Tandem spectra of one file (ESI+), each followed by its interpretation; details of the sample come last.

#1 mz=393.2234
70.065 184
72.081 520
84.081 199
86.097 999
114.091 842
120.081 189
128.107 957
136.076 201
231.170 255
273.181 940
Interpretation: C17H33N2O8+; most likely C17H32N2O8 as [M+H]+. No structure assigned. Likely class: Carboxylic acids and derivatives. (p = 0.84). Retention time: 136 s.
Peaks:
70.065 = C4H8N+
72.081 = C4H10N+
84.081 = C5H10N+
86.097 = C5H12N+
114.091 = C6H12NO+
120.081 = C8H10N+
128.107 = C7H14NO+
136.076 = C8H10NO+
231.170 = C11H23N2O3+
273.181 = C13H25N2O4+

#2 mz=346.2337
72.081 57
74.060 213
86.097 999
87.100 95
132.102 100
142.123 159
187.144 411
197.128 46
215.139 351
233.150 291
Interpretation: Tentatively Thr-Leu-Ile, CCC(C)C(NC(=O)C(CC(C)C)NC(=O)C(N)C(C)O)C(=O)O or a related isomer (C16H31N3O5, [M+H]+). (p = 0.52). Retention time: 136 s.
Chance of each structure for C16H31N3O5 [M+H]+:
Thr-Ile-Ile, CCC(C)C(NC(=O)C(NC(=O)C(N)C(C)O)C(C)CC)C(=O)O 0.13
Thr-Ile-Leu, CCC(C)C(NC(=O)C(N)C(C)O)C(=O)NC(CC(C)C)C(=O)O 0.07
Thr-Leu-Ile, CCC(C)C(NC(=O)C(CC(C)C)NC(=O)C(N)C(C)O)C(=O)O 0.05
not listed 0.75
Peaks:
72.081 = C4H10N+
74.060 = C3H8NO+
86.097 = C5H12N+
132.102 = C6H14NO2+
142.123 = C8H16NO+
187.144 = C9H19N2O2+
197.128 = C10H17N2O2+
215.139 = C10H19N2O3+
233.150 = C10H21N2O4+

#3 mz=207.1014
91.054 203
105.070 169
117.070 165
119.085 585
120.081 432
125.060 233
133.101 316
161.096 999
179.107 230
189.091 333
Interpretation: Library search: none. No confident formula. Neutral losses: H2O to 189.091, CO to 179.107, CH2O2 to 161.096. Fragments with one fitting formula: 119.085 C9H11+, 117.070 C9H9+, 105.070 C8H9+, 91.054 C7H7+. Often a marker: 91.054 (benzyl or tropylium); isomers are possible. Retention time: 136 s.

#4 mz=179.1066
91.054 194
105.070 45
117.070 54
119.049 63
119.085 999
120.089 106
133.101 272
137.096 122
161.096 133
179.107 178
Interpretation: C11H15O2+; most likely C11H14O2 as [M+H]+. No structure assigned. (p = 0.78). Retention time: 137 s.
Peaks:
91.054 = C7H7+ loss of C4H8O2
105.070 = C8H9+ loss of C3H6O2
117.070 = C9H9+ loss of C2H6O2
119.049 = C8H7O+ loss of C3H8O
119.085 = C9H11+ loss of C2H4O2
137.096 = C9H13O+ loss of C2H2O
161.096 = C11H13O+ loss of H2O
179.107 = C11H15O2+ precursor

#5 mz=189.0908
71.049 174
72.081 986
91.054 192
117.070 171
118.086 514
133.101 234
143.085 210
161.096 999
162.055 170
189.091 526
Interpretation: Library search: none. No confident formula. Neutral losses: CO to 161.096, CH2O2 to 143.085. Fragments with one fitting formula: 143.085 C11H11+, 117.070 C9H9+, 91.054 C7H7+, 72.081 C4H10N+, 71.049 C4H7O+. Often a marker: 91.054 (benzyl or tropylium); isomers are possible. Retention time: 137 s.

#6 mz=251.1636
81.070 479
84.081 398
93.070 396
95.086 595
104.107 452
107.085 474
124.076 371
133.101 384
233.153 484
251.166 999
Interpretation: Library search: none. No confident formula. Neutral losses: H2O to 233.153. Fragments with one fitting formula: 107.085 C8H11+, 104.107 C5H14NO+, 95.086 C7H11+, 93.070 C7H9+, 84.081 C5H10N+, 81.070 C6H9+. Often a marker: 104.107 (choline), 84.081 (lysine or pipecolate immonium); isomers are possible. Retention time: 138 s.

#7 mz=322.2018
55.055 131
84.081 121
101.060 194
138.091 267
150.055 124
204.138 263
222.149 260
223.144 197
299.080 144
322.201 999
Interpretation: Best ion formula, uncertain: C18H28NO4+. This scan alone may not settle the call. (p = 0.74). Retention time: 138 s.
Peaks:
55.055 = C4H7+
84.081 = C5H10N+
101.060 = C5H9O2+
138.091 = C8H12NO+
150.055 = C8H8NO2+
204.138 = C13H18NO+
222.149 = C13H20NO2+
322.201 = C18H28NO4+ precursor

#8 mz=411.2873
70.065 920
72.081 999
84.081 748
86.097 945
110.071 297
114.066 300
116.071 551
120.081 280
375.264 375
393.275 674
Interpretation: Best ion formula, uncertain: C22H39N2O5+. (p = 0.50). Retention time: 138 s.
Peaks:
70.065 = C4H8N+
72.081 = C4H10N+
84.081 = C5H10N+
86.097 = C5H12N+
116.071 = C5H10NO2+
120.081 = C8H10N+
375.264 = C22H35N2O3+ loss of 2 H2O
393.275 = C22H37N2O4+ loss of H2O

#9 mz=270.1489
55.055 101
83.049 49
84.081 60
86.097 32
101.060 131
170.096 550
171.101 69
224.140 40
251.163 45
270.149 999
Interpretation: Best ion formula, uncertain: C17H20NO2+. This scan alone may not settle the call. (p = 0.79). Retention time: 138 s.
Peaks:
55.055 = C4H7+
83.049 = C5H7O+
84.081 = C5H10N+
86.097 = C5H12N+
101.060 = C5H9O2+
170.096 = C12H12N+
270.149 = C17H20NO2+ precursor

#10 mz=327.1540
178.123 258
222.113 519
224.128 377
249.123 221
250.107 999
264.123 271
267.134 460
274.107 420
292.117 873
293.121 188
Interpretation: Best ion formula, uncertain: C15H23N2O6+. (p = 0.52). Retention time: 139 s.
Peaks:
178.123 = C11H16NO+
222.113 = C12H16NO3+
224.128 = C12H18NO3+
249.123 = C13H17N2O3+ loss of C2H6O3
250.107 = C13H16NO4+ loss of C2H7NO2
264.123 = C14H18NO4+ loss of CH5NO2
267.134 = C13H19N2O4+ loss of C2H4O2
274.107 = C15H16NO4+ loss of 2 H2O + NH3
292.117 = C15H18NO5+ loss of H2O + NH3

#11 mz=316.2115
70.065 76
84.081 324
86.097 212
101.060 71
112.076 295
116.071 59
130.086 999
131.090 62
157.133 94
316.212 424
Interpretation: Best ion formula, uncertain: C16H30NO5+. (p = 0.82). Retention time: 140 s.
Peaks:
70.065 = C4H8N+
84.081 = C5H10N+
86.097 = C5H12N+
101.060 = C5H9O2+
112.076 = C6H10NO+
116.071 = C5H10NO2+
130.086 = C6H12NO2+
316.212 = C16H30NO5+ precursor

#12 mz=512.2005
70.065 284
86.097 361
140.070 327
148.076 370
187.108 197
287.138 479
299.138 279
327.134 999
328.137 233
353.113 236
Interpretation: Best ion formula, uncertain: C26H30N3O8+. (p = 0.75). Retention time: 141 s.
Peaks:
70.065 = C4H8N+
86.097 = C5H12N+
140.070 = C7H10NO2+
148.076 = C9H10NO+
187.108 = C8H15N2O3+
287.138 = C16H19N2O3+
299.138 = C17H19N2O3+
327.134 = C18H19N2O4+
353.113 = C19H17N2O5+

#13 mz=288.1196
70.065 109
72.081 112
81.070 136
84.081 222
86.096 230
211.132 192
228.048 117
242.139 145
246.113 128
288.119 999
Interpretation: C14H19NNaO4+; most likely C14H19NO4 as [M+Na]+. No structure assigned. Another ion of the same compound would help confirm this. (p = 0.83). Retention time: 141 s.
Peaks:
70.065 = C4H8N+
72.081 = C4H10N+
81.070 = C6H9+
84.081 = C5H10N+
86.096 = C5H12N+
211.132 = C12H19O3+ loss of C2NNaO
246.113 = C14H16NO3+ loss of H3NaO
288.119 = C14H19NNaO4+ precursor

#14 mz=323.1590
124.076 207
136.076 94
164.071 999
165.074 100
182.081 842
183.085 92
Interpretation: Best ion formula, uncertain: C16H23N2O5+. (p = 0.51). Retention time: 142 s.
Peaks:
124.076 = C7H10NO+
136.076 = C8H10NO+
164.071 = C9H10NO2+
182.081 = C9H12NO3+

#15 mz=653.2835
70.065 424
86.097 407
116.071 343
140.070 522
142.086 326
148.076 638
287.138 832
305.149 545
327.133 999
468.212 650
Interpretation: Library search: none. No confident formula. Fragments with one fitting formula: 116.071 C5H10NO2+, 86.097 C5H12N+, 70.065 C4H8N+. Often a marker: 86.097 (leucine or isoleucine immonium), 70.065 (proline immonium); isomers are possible. Retention time: 142 s.

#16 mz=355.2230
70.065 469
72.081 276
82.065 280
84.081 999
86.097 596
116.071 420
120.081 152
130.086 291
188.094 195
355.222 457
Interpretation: C18H31N2O5+; most likely C18H30N2O5 as [M+H]+. No structure assigned. (p = 0.74). Retention time: 142 s.
Peaks:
70.065 = C4H8N+
72.081 = C4H10N+
82.065 = C5H8N+
84.081 = C5H10N+
86.097 = C5H12N+
116.071 = C5H10NO2+
120.081 = C8H10N+
130.086 = C6H12NO2+
188.094 = C11H12N2O+•
355.222 = C18H31N2O5+ precursor

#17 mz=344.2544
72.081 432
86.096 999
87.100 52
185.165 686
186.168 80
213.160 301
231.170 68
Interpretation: Tentatively Val-Leu-Ile, CCC(C)C(NC(=O)C(CC(C)C)NC(=O)C(N)C(C)C)C(=O)O or a related isomer (C17H33N3O4, [M+H]+). (p = 0.52). Retention time: 142 s.
Chance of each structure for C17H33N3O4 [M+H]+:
Val-Ile-Ile, CCC(C)C(NC(=O)C(NC(=O)C(N)C(C)C)C(C)CC)C(=O)O 0.06
Val-Ile-Leu, CCC(C)C(NC(=O)C(N)C(C)C)C(=O)NC(CC(C)C)C(=O)O 0.04
Val-Leu-Ile, CCC(C)C(NC(=O)C(CC(C)C)NC(=O)C(N)C(C)C)C(=O)O 0.03
not listed 0.87
Peaks:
72.081 = C4H10N+
86.096 = C5H12N+
185.165 = C10H21N2O+
213.160 = C11H21N2O2+
231.170 = C11H23N2O3+

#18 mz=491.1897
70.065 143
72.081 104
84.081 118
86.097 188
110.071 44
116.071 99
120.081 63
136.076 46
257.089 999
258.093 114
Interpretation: Best ion formula, uncertain: C24H28N4NaO6+. (p = 0.66). Retention time: 144 s.
Peaks:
70.065 = C4H8N+
72.081 = C4H10N+
84.081 = C5H10N+
86.097 = C5H12N+
110.071 = C5H8N3+
116.071 = C5H10NO2+
120.081 = C8H10N+
136.076 = C8H10NO+

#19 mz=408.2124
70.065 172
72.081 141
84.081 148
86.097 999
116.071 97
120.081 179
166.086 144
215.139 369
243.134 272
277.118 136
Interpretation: Tentatively Ile-Glu-Phe, CCC(C)C(N)C(=O)NC(CCC(=O)O)C(=O)NC(Cc1ccccc1)C(=O)O or a related isomer (C20H29N3O6, [M+H]+). (p = 0.52). Retention time: 144 s.
Chance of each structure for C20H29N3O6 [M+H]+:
Ile-Glu-Phe, CCC(C)C(N)C(=O)NC(CCC(=O)O)C(=O)NC(Cc1ccccc1)C(=O)O 0.34
Leu-Glu-Phe, CC(C)CC(N)C(=O)NC(CCC(=O)O)C(=O)NC(Cc1ccccc1)C(=O)O 0.09
Glu-Ile-Phe, CCC(C)C(NC(=O)C(N)CCC(=O)O)C(=O)NC(Cc1ccccc1)C(=O)O 0.04
not listed 0.53
Peaks:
70.065 = C4H8N+
72.081 = C4H10N+
84.081 = C5H10N+
86.097 = C5H12N+
116.071 = C5H10NO2+
120.081 = C8H10N+
166.086 = C9H12NO2+
215.139 = C10H19N2O3+
243.134 = C11H19N2O4+
277.118 = C14H17N2O4+

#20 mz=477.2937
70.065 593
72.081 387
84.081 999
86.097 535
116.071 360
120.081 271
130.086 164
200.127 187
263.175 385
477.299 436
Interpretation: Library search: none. Tentative formulas, best first: C26H41N2O6+, score 0.08. Fragments with one fitting formula: 120.081 C8H10N+, 116.071 C5H10NO2+, 86.097 C5H12N+, 84.081 C5H10N+, 72.081 C4H10N+, 70.065 C4H8N+. Often a marker: 120.081 (phenylalanine immonium), 86.097 (leucine or isoleucine immonium), 84.081 (lysine or pipecolate immonium); isomers are possible. Retention time: 145 s.

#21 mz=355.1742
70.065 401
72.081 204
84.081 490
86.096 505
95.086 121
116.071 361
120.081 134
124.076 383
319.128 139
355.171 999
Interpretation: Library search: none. No confident formula. Fragments with one fitting formula: 120.081 C8H10N+, 116.071 C5H10NO2+, 95.086 C7H11+, 86.096 C5H12N+, 84.081 C5H10N+, 72.081 C4H10N+, 70.065 C4H8N+. Often a marker: 120.081 (phenylalanine immonium), 86.096 (leucine or isoleucine immonium), 84.081 (lysine or pipecolate immonium); isomers are possible. Retention time: 145 s.

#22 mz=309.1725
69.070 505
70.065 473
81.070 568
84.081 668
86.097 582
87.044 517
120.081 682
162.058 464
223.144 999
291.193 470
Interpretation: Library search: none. No confident formula. Fragments with one fitting formula: 120.081 C8H10N+, 87.044 C4H7O2+, 86.097 C5H12N+, 84.081 C5H10N+, 81.070 C6H9+, 70.065 C4H8N+, 69.070 C5H9+. Often a marker: 120.081 (phenylalanine immonium), 86.097 (leucine or isoleucine immonium), 84.081 (lysine or pipecolate immonium); isomers are possible. Retention time: 145 s.

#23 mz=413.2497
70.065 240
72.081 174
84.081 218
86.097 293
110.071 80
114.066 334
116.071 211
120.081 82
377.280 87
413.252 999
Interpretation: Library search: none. No confident formula. Fragments with one fitting formula: 120.081 C8H10N+, 116.071 C5H10NO2+, 86.097 C5H12N+, 84.081 C5H10N+, 72.081 C4H10N+, 70.065 C4H8N+. Often a marker: 120.081 (phenylalanine immonium), 86.097 (leucine or isoleucine immonium), 84.081 (lysine or pipecolate immonium); isomers are possible. Retention time: 145 s.

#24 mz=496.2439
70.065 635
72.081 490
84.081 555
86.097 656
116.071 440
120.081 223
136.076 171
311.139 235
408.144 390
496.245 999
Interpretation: Best ion formula, uncertain: C27H34N3O6+. (p = 0.57). Retention time: 146 s.
Chance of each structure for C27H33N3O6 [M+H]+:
COc1c2ccc(c1OC)Oc1cc(ccc1O)C=CC(=O)NCCCNCCCCNC(=O)C=C2 0.09
COc1cc2cc(OC)c1C=CC(=O)NCCCCNCCCNC(=O)C=Cc1ccc(O)c(c1)O2 0.05
COc1cc2ccc1Oc1cc(cc(OC)c1O)C=CC(=O)NCCCCNCCCNC(=O)C=C2 (in silico) 0.04
not listed 0.82
Peaks:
70.065 = C4H8N+
72.081 = C4H10N+
84.081 = C5H10N+
86.097 = C5H12N+
116.071 = C5H10NO2+
120.081 = C8H10N+
136.076 = C8H10NO+
311.139 = C18H19N2O3+
408.144 = C23H22NO6+ loss of C4H12N2
496.245 = C27H34N3O6+ precursor

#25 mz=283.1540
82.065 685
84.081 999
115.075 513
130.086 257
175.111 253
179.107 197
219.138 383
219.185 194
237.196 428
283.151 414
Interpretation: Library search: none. No confident formula. Neutral losses: CH2O2 + H2O to 219.138. Fragments with one fitting formula: 84.081 C5H10N+, 82.065 C5H8N+. Often a marker: 84.081 (lysine or pipecolate immonium); isomers are possible. Retention time: 146 s.

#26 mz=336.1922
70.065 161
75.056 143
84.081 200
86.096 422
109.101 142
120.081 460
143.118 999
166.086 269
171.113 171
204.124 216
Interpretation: Tentatively Gly-Leu-Phe, CC(C)CC(NC(=O)CN)C(=O)NC(Cc1ccccc1)C(=O)O or a related isomer (C17H25N3O4, [M+H]+). (p = 0.51). Retention time: 146 s.
Chance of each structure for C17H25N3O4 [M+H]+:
Gly-Ile-Phe, CCC(C)C(NC(=O)CN)C(=O)NC(Cc1ccccc1)C(=O)O 0.23
Gly-Leu-Phe, CC(C)CC(NC(=O)CN)C(=O)NC(Cc1ccccc1)C(=O)O 0.13
not listed 0.64
Peaks:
70.065 = C4H8N+
75.056 = C2H7N2O+
84.081 = C5H10N+
86.096 = C5H12N+
109.101 = C8H13+
120.081 = C8H10N+
143.118 = C7H15N2O+
166.086 = C9H12NO2+
171.113 = C8H15N2O2+
204.124 = C12H16N2O+•

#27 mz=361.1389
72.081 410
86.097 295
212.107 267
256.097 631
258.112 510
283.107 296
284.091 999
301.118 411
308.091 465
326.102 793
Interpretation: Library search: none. Tentative formulas, best first: C18H21N2O6+, score 0.43. Neutral losses: H2O + NH3 to 326.102, C2H4O2 to 301.118. Fragments with one fitting formula: 86.097 C5H12N+, 72.081 C4H10N+. Often a marker: 86.097 (leucine or isoleucine immonium); isomers are possible. Retention time: 147 s.

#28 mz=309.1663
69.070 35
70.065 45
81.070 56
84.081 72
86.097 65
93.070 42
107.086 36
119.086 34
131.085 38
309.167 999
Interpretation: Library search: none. Tentative formulas, best first: C12H25N2O7+, score 0.79. The first would be C12H24N2O7 as [M+H]+. If C12H25N2O7+: assigned ions: 131.085 C10H11+, 119.086 C9H11+, 107.086 C8H11+, 93.070 C7H9+, 86.097 C5H12N+, 84.081 C5H10N+, 81.070 C6H9+, 70.065 C4H8N+, 69.070 C5H9+. Retention time: 147 s.

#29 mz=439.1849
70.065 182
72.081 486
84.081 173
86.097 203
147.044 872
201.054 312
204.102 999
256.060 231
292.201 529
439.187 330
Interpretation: C24H27N2O6+; most likely C24H26N2O6 as [M+H]+. No structure assigned. This scan alone may not settle the call. (p = 0.78). Retention time: 148 s.
Peaks:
70.065 = C4H8N+
72.081 = C4H10N+
84.081 = C5H10N+
86.097 = C5H12N+
147.044 = C9H7O2+
201.054 = C12H9O3+
204.102 = C12H14NO2+
256.060 = C14H10NO4+
439.187 = C24H27N2O6+ precursor

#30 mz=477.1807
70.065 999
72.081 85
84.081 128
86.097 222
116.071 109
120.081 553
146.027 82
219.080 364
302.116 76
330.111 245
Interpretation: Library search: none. Tentative formulas, best first: C30H25N2O4+, score 0.15. Fragments with one fitting formula: 120.081 C8H10N+, 116.071 C5H10NO2+, 86.097 C5H12N+, 84.081 C5H10N+, 72.081 C4H10N+, 70.065 C4H8N+. Often a marker: 120.081 (phenylalanine immonium), 86.097 (leucine or isoleucine immonium), 70.065 (proline immonium); isomers are possible. Retention time: 148 s.

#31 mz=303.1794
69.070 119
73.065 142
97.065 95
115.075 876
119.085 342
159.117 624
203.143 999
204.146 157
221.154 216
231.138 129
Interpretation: C15H27O6+; most likely C15H26O6 as [M+H]+. No structure assigned. (p = 0.75). Retention time: 148 s.
Peaks:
69.070 = C5H9+
73.065 = C4H9O+
97.065 = C6H9O+
115.075 = C6H11O2+
119.085 = C9H11+
159.117 = C12H15+
203.143 = C14H19O+
221.154 = C14H21O2+ loss of CH6O4
231.138 = C15H19O2+ loss of H8O4

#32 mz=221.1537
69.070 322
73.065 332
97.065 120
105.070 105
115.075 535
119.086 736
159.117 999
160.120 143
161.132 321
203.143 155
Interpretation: C14H21O2+; most likely C14H20O2 as [M+H]+. No structure assigned. (p = 0.90). Retention time: 149 s.
Peaks:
69.070 = C5H9+
73.065 = C4H9O+
97.065 = C6H9O+
105.070 = C8H9+
115.075 = C6H11O2+
119.086 = C9H11+
159.117 = C12H15+ loss of C2H6O2
161.132 = C12H17+ loss of C2H4O2
203.143 = C14H19O+ loss of H2O

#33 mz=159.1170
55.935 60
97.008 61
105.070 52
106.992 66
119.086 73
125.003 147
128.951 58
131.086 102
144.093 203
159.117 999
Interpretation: Best ion formula, uncertain: C12H15+. Retention time: 149 s.

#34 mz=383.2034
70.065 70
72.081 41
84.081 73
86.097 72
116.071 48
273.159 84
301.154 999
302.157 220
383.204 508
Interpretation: Best ion formula, uncertain: C18H32NaO7+. This spectrum alone may not be enough to confirm it. Much of the strong signal is not assigned to this ion. Retention time: 149 s.

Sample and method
Organism: Mus musculus
Instrument: Q Exactive
Preparation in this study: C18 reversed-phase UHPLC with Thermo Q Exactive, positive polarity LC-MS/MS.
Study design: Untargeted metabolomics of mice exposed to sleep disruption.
Strain: C57BL/6N
Treatment: sleep disruption (group not specified)
Method: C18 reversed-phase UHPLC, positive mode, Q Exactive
Dataset: ONR MouseStudy
